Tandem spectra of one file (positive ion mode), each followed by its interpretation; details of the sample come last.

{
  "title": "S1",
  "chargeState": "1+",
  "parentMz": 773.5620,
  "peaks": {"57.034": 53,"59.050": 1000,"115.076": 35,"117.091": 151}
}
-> [M+H]+ of C39H80O14, probably CC(O)COC(C)COC(C)COC(C)COC(C)COC(C)COC(C)COC(C)COC(C)COC(C)COC(C)COC(C)COC(C)CO. Class: Organooxygen compounds. Estimated probability 0.77. Retention 16.0 min.
Possible structures for C39H80O14 [M+H]+ (probability): CC(O)COC(C)COC(C)COC(C)COC(C)COC(C)COC(C)COC(C)COC(C)COC(C)COC(C)COC(C)COC(C)CO: 0.77; not listed: 0.23
Peaks: m/z 57.034 C3H5O+; m/z 59.050 C3H7O+; m/z 117.091 C6H13O2+

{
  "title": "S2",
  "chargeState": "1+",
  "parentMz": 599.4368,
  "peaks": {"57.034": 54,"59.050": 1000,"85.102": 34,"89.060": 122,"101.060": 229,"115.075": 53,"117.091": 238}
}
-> [M+H]+ of C30H62O11; a weak lead is CC(O)COC(C)COC(C)COC(C)COC(C)COCC(C)OCC(C)OCC(C)OCC(C)OCC(C)O or something close to it. Class: Organooxygen compounds. Estimated probability 0.52. Retention 16.0 min.
Possible structures for C30H62O11 [M+H]+ (probability): PPG (10), CC(O)COC(C)COC(C)COC(C)COC(C)COC(C)COC(C)COC(C)COC(C)COC(C)CO: 0.30; CC(O)COC(C)COC(C)COC(C)COC(C)COCC(C)OCC(C)OCC(C)OCC(C)OCC(C)O: 0.13; not listed: 0.57
Peaks: m/z 57.034 C3H5O+; m/z 59.050 C3H7O+; m/z 89.060 C4H9O2+; m/z 101.060 C5H9O2+; m/z 115.075 C6H11O2+; m/z 117.091 C6H13O2+

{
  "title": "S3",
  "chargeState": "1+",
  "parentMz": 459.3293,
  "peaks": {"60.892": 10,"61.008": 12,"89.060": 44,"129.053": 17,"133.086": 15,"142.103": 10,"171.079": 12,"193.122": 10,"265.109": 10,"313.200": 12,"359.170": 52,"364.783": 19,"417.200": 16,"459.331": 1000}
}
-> Tentative composition C23H48NaO7+. Retention 15.9 min.

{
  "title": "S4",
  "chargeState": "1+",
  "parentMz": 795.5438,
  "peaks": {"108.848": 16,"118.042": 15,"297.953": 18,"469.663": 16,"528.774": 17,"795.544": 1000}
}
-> Tentative composition C39H80NaO14+. This ion alone may not settle the call. Retention 15.9 min.

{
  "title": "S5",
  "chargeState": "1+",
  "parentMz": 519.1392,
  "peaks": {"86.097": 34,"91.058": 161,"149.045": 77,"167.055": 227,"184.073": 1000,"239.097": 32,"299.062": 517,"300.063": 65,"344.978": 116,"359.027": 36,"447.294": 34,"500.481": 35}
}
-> Likely metal adduct ion. Estimated probability 0.97. Retention 16.0 min.

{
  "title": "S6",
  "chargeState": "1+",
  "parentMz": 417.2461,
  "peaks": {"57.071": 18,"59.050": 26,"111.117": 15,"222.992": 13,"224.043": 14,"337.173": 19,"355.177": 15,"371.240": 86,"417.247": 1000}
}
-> Low-mass fragments fit 111.117 C8H15+, 59.050 C3H7O+. Formula: undetermined. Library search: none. Retention 16.0 min.

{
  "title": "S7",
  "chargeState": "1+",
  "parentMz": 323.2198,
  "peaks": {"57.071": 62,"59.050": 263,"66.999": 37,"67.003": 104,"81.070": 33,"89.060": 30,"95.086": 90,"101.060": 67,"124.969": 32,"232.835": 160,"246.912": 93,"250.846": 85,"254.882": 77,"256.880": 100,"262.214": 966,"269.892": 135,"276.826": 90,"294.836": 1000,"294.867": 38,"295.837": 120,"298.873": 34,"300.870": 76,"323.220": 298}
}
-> Low-mass fragments fit 101.060 C5H9O2+, 95.086 C7H11+, 57.071 C4H9+. Formula: undetermined. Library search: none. Retention 15.9 min.

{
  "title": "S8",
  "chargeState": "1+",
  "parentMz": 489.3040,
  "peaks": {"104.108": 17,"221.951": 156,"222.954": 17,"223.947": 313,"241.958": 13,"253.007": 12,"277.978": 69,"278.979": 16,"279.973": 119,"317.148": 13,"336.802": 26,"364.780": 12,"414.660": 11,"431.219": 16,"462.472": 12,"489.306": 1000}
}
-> Ion formula C23H46NaO9+; adduct and structure open. This ion alone may not settle the call. Retention 15.9 min.

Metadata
Sample origin: Bathymodiolus puteoserpentis
Instrument: Q Exactive
Preparation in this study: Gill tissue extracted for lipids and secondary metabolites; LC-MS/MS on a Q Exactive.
Sample metadata: material: gill tissue
Dataset: Bathymodiolus comp
